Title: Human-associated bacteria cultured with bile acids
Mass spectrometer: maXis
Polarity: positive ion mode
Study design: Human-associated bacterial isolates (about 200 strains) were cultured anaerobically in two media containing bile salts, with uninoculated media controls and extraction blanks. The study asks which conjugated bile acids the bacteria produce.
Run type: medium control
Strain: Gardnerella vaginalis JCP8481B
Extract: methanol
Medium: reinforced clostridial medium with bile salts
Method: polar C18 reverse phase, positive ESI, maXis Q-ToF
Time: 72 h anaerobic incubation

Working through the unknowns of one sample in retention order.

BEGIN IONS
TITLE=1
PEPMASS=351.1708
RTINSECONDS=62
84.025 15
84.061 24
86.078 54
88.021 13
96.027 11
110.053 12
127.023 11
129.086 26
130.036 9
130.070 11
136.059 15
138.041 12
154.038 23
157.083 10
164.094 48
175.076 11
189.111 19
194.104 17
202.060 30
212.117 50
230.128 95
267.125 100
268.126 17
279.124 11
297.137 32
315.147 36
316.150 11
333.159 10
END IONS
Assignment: Mass differences fit H2O to 333.159. No formula scored well. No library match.

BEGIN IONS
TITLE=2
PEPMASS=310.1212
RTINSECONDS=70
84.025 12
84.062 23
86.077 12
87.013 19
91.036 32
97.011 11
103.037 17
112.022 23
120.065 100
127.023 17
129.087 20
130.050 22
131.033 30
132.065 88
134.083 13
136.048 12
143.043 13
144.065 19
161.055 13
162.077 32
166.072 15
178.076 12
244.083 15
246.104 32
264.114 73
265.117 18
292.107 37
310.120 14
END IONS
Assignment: Mass differences fit CH2O2 to 264.114, CH2O2 + H2O to 246.104. Small ions: 144.065 C6H10NO3+, 132.065 C5H10NO3+, 130.050 C5H8NO3+, 120.065 C4H10NO3+. No formula scored well. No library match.

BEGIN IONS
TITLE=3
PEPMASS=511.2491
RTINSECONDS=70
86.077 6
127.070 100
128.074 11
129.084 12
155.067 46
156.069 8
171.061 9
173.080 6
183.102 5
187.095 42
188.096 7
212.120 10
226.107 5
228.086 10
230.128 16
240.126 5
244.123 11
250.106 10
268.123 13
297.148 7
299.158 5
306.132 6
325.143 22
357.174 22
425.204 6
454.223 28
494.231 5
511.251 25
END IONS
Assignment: C22H35N6O8+; most likely C22H34N6O8 as [M+H]+. No structure assigned. This scan alone may not settle the call.
Possible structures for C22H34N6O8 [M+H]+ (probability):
- CC(NC(=O)C1CCCN1C(=O)CNC(=O)C1CC(O)CN1C(=O)C1CCCN1C(=O)CN)C(=O)O: 0.45
- not listed: 0.55
Assigned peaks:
- 511.251: C22H35N6O8+ precursor
- 425.204: C19H29N4O7+ loss of C3H6N2O
- 357.174: C10H25N6O8+ loss of C12H10
- 228.086: C10H14NO5+
- 226.107: C11H16NO4+
- 183.102: C10H15O3+
- 171.061: C3H11N2O6+

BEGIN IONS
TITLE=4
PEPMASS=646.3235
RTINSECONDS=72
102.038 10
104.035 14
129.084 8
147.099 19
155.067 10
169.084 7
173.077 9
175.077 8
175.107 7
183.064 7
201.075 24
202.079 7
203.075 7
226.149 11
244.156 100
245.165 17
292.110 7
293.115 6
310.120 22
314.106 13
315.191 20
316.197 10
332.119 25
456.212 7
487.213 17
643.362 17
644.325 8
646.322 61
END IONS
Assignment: Tentatively CSCCC(NC(=O)C(C)NC(=O)C(N)CCC(=O)O)C(=O)NC(C)C(=O)N1CCCC1C(=O)NC(CCCCN)C(=O)O or a related isomer (C27H47N7O9S, [M+H]+). Likely class: Polypeptides. This scan alone may not settle the call.
Possible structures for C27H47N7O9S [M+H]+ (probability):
- CSCCC(NC(=O)C(C)NC(=O)C(N)CCC(=O)O)C(=O)NC(C)C(=O)N1CCCC1C(=O)NC(CCCCN)C(=O)O: 0.62
- not listed: 0.38
Assigned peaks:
- 646.322: C27H48N7O9S+ precursor
- 316.197: C13H26N5O4+
- 245.165: C15H21N2O+
- 244.156: C13H18N5+
- 183.064: C9H11O4+
- 175.107: C7H15N2O3+
- 102.038: C4H8NS+

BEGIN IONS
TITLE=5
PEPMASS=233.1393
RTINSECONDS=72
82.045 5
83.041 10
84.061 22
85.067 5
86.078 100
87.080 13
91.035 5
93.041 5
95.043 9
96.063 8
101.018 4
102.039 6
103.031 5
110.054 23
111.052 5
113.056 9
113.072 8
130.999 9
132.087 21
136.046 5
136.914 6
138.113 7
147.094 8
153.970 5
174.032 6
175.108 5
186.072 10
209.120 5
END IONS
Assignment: Best ion formula, uncertain: C12H17N4O+. This ion alone may not settle the call. Some main peaks are unassigned, so the spectrum may be mixed.

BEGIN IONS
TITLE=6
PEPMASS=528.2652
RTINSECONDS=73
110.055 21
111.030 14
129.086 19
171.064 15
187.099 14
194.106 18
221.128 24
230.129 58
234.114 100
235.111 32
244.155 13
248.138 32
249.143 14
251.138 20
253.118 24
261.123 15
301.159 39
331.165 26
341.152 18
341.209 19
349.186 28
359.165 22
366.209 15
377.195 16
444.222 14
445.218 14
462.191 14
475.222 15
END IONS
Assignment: C23H38N5O9+; most likely C23H37N5O9 as [M+H]+. No structure assigned. This scan alone may not settle the call.
Possible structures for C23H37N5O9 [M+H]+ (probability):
- CC(C)CC(NCC(=O)C(O)C(O)C(O)CO)C(=O)NC(Cc1cnc[nH]1)C(=O)N1CCCC1C(=O)O (in silico): 0.12
- not listed: 0.88
Assigned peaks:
- 445.218: C20H33N2O9+ loss of C3H5N3
- 341.209: C17H29N2O5+ loss of C6H9N3O4
- 331.165: C18H23N2O4+ loss of C5H15N3O5
- 261.123: C14H17N2O3+
- 253.118: C12H17N2O4+
- 251.138: C13H19N2O3+
- 248.138: C13H18N3O2+
- 235.111: C17H15O+
- 234.114: C16H14N2+•
- 230.129: C13H16N3O+
- 221.128: C12H17N2O2+
- 187.099: C12H13NO+•
- 171.064: C6H9N3O3+•

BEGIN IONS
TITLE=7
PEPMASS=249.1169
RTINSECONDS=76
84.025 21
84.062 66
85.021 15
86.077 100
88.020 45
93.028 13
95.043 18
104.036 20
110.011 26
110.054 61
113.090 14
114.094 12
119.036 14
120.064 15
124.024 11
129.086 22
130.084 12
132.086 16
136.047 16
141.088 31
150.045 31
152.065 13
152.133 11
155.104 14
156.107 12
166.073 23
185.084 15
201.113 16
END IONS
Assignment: Mass differences fit CH4S to 201.113. No formula scored well. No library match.

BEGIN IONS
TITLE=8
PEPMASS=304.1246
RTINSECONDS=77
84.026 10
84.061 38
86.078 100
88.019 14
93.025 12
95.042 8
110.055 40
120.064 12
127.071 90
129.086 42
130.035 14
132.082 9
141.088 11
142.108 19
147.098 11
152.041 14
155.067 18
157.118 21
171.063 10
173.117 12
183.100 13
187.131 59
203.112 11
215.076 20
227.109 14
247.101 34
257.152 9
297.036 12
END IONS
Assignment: Small ions: 142.108 C5H12N5+. No formula scored well. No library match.

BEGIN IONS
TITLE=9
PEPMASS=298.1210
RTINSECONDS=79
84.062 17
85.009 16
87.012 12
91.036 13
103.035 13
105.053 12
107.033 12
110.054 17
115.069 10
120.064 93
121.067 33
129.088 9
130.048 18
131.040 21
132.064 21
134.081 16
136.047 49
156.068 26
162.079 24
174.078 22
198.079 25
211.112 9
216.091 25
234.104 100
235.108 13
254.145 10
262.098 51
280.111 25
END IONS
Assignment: Mass differences fit H2O to 280.111. Small ions: 134.081 C5H12NO3+. No formula scored well. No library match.

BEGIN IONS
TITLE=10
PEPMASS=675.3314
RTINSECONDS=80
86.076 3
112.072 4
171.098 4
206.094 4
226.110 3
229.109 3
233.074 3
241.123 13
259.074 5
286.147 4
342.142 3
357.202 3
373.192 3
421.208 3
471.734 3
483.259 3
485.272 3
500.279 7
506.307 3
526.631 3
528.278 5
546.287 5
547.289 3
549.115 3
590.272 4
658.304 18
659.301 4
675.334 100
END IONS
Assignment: C27H47N8O12+; most likely C27H46N8O12 as [M+H]+. No structure assigned. This scan alone may not settle the call.
Possible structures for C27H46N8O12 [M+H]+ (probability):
- CC(C)CC(NC(=O)C(CCC(=O)O)NC(=O)C(N)CCCN=C(N)N)C(=O)NC(CCC(=O)O)C(=O)NC(CCC(=O)O)C(=O)O: 0.12
- CCC(C)C(NC(=O)C(CCC(=O)O)NC(=O)C(N)CCCNC(=N)N)C(=O)NC(CCC(=O)O)C(=O)NC(CCC(=O)O)C(=O)O (in silico): 0.03
- not listed: 0.85
Assigned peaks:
- 675.334: C27H47N8O12+ precursor
- 659.301: C26H43N8O12+ loss of CH4
- 658.304: C27H44N7O12+ loss of NH3
- 546.287: C22H40N7O9+ loss of C5H7NO3
- 500.279: C20H42N3O11+ loss of C7H5N5O
- 342.142: C13H20N5O6+
- 241.123: C16H17O2+
- 229.109: C12H13N4O+
- 206.094: C12H14O3+•

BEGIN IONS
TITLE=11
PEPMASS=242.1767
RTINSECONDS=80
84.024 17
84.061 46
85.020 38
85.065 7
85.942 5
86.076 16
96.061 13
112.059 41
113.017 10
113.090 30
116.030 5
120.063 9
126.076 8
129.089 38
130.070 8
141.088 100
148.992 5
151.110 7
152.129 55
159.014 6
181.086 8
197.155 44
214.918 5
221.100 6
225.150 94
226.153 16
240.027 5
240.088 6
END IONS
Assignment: Best ion formula, uncertain: C13H24NO3+. Some main peaks are unassigned, so the spectrum may be mixed.

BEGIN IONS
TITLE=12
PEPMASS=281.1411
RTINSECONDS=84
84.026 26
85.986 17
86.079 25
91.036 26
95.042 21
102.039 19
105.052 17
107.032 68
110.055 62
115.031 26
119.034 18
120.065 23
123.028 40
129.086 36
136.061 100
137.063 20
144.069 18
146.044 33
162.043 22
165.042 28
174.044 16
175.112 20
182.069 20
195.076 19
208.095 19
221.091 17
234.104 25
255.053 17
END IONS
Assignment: No formula scored well. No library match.

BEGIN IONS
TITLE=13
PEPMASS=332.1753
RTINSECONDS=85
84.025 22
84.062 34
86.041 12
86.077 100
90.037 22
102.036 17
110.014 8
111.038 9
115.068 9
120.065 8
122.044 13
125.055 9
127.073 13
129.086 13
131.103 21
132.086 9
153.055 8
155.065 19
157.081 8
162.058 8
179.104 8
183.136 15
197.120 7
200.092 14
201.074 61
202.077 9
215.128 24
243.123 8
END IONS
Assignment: Small ions: 153.055 C8H9O3+, 120.065 C4H10NO3+. No formula scored well. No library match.

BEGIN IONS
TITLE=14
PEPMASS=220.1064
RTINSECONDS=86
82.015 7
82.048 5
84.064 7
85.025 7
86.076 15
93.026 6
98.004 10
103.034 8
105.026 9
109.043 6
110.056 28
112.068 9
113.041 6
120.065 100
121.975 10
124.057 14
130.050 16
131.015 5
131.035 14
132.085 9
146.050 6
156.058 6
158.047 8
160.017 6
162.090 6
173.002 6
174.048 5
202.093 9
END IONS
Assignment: No formula scored well. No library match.

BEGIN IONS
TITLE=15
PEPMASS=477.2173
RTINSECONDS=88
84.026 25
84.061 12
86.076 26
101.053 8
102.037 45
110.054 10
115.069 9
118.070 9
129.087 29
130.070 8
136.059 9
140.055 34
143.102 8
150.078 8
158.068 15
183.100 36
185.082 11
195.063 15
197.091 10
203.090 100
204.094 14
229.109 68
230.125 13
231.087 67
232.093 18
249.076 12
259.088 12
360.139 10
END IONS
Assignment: C19H33N4O10+; most likely C19H32N4O10 as [M+H]+. No structure assigned. This scan alone may not settle the call.
Assigned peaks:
- 360.139: C14H22N3O8+ loss of C5H11NO2
- 259.088: C5H15N4O8+
- 229.109: C12H13N4O+
- 195.063: C8H9N3O3+•
- 183.100: C8H13N3O2+•
- 140.055: C3H10NO5+

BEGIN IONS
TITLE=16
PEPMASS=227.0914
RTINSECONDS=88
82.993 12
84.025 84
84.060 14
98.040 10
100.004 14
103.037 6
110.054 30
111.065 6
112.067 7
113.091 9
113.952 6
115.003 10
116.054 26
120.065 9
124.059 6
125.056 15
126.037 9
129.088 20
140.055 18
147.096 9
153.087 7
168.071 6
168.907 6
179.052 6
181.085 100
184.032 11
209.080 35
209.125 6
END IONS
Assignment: Best ion formula, uncertain: C11H15O5+. The call may need more than this one scan. Some main peaks are unassigned, so the spectrum may be mixed.

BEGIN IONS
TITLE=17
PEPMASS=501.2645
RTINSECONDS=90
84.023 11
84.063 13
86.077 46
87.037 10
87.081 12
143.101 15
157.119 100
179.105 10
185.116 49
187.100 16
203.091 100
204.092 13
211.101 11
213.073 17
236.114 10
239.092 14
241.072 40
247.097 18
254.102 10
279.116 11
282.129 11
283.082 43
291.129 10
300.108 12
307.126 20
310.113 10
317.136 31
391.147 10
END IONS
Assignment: Best ion formula, uncertain: C21H37N6O8+. This scan alone may not settle the call.
Assigned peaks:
- 310.113: C12H16N5O5+ loss of C9H21NO3
- 307.126: C10H19N4O7+ loss of C11H18N2O
- 300.108: C13H18NO7+
- 291.129: C10H19N4O6+
- 283.082: C13H15O7+
- 282.129: C9H20N3O7+
- 241.072: C12H9N4O2+
- 236.114: C10H14N5O2+
- 203.091: C9H15O5+
- 187.100: C12H13NO+•
- 179.105: C7H11N6+

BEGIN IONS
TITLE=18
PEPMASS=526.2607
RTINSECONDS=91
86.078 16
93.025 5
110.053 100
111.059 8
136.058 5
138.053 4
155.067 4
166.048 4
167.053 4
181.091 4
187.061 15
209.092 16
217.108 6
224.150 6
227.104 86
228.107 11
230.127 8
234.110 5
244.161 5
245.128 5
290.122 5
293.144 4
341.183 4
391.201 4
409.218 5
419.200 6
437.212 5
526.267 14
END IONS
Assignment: Best ion formula, uncertain: C22H36N7O8+. This scan alone may not settle the call.

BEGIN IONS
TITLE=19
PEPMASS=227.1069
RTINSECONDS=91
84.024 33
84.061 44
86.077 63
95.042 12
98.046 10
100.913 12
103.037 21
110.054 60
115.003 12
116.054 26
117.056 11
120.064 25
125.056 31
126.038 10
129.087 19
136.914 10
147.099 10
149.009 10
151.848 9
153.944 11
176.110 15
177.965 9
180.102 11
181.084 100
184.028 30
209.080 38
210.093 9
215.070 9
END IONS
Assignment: No formula scored well. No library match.
